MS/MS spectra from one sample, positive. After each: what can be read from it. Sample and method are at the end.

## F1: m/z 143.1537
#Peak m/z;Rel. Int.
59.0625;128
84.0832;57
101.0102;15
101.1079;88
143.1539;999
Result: C8H19N2+; most likely C8H18N2 as [M+H]+. No structure assigned. Retention time: 1070 s.

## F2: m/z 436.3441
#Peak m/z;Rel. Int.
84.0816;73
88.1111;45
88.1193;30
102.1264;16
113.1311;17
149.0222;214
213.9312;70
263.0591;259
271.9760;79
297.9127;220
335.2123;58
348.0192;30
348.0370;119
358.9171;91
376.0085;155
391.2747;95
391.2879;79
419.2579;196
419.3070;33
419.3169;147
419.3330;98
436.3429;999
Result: Mass differences fit NH3 to 419.3169, C2H7N to 391.2879. Low-mass fragments fit 88.1111 C5H14N+, 84.0816 C5H10N+. Often a marker: 84.0816 (lysine or pipecolate immonium); isomers are possible. Retention time: 983 s.

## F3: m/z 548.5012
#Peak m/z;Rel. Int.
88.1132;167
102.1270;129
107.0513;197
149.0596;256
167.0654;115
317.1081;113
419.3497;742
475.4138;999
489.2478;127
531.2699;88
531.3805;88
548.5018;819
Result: [M+NH4]+ of C35H62O3; probably Irganox 1076, CCCCCCCCCCCCCCCCCCOC(=O)CCc1cc(C(C)(C)C)c(O)c(C(C)(C)C)c1 or a near isomer. Likely class: Fatty Acyls. Confidence 0.84. Retention time: 726 s.
Peak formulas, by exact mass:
  149.0596 = C9H9O2+
  419.3497 = C27H47O3+
  475.4138 = C31H55O3+ (loss of C4H11N)
  548.5018 = C35H66NO3+ (precursor)
Structure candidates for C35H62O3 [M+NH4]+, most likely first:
  37% Irganox 1076, CCCCCCCCCCCCCCCCCCOC(=O)CCc1cc(C(C)(C)C)c(O)c(C(C)(C)C)c1
  3% octadecyl 3-(2,3-ditert-butyl-4-hydroxyphenyl)propanoate, CCCCCCCCCCCCCCCCCCOC(=O)CCc1ccc(O)c(C(C)(C)C)c1C(C)(C)C
  60% not listed

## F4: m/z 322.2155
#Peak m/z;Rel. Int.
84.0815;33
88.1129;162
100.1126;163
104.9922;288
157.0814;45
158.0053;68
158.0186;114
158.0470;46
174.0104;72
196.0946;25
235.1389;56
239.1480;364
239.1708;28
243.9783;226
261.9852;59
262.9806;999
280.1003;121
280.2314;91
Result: Low-mass fragments fit 100.1126 C6H14N+, 88.1129 C5H14N+. Retention time: 715 s.

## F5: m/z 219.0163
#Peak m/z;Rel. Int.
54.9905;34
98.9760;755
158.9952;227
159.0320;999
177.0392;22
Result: Likely metal adduct ion. Confidence 0.66. Retention time: 1105 s.

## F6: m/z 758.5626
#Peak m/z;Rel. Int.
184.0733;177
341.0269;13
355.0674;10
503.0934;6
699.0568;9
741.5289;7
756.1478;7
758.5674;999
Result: Tentative formulas, best first: C42H81NO8P+ (score 0.09, explains 74%). Retention time: 1043 s.

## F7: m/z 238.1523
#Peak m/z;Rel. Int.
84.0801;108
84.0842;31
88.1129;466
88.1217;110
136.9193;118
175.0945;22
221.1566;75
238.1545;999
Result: Low-mass fragments fit 88.1129 C5H14N+, 84.0801 C5H10N+. Often a marker: 84.0801 (lysine or pipecolate immonium); isomers are possible. Retention time: 1074 s.

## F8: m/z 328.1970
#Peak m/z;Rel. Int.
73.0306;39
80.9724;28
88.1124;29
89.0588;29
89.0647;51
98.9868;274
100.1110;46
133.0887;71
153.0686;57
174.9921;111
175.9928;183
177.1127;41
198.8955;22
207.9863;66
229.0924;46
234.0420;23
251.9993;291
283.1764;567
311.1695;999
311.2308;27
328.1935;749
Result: Mass differences fit CH3NO to 283.1764. Tentative formulas, best first: C13H30NO8+ (score 0.34, explains 47%). Retention time: 1075 s.

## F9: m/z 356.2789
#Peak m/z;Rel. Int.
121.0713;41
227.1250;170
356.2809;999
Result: The ion is C20H38NO4+. This scan alone may not settle the call. Retention time: 1076 s.

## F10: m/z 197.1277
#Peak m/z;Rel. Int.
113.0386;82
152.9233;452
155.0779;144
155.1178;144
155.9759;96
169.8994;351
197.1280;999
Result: Best ion formula, uncertain: C10H17N2O2+. The call may need more than this one scan. Retention time: 1110 s.

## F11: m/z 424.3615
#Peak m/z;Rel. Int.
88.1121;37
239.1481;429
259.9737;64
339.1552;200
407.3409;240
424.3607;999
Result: Tentatively Laureth-5, CCCCCCCCCCCCOCCOCCOCCOCCOCCO or a related isomer (C22H46O6, [M+NH4]+). Retention time: 976 s.

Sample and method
Organism: Rattus norvegicus
Study design: Rats selectively bred for low (LCR) or high (HCR) running capacity were sampled at rest or after 10 minutes of exercise. Mitochondria isolated from gastrocnemius muscle were profiled by lipidomics-style LC-MS. The design compares exercise versus rest and the two lines.
Run details: method: positive mode; material: isolated skeletal muscle mitochondria (gastrocnemius); treatment: rest (no exercise); strain: low capacity runner (LCR)
Dataset: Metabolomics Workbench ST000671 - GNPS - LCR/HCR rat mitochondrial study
Keywords: Metabolomics Workbench, ST000671, MS analysis
Repository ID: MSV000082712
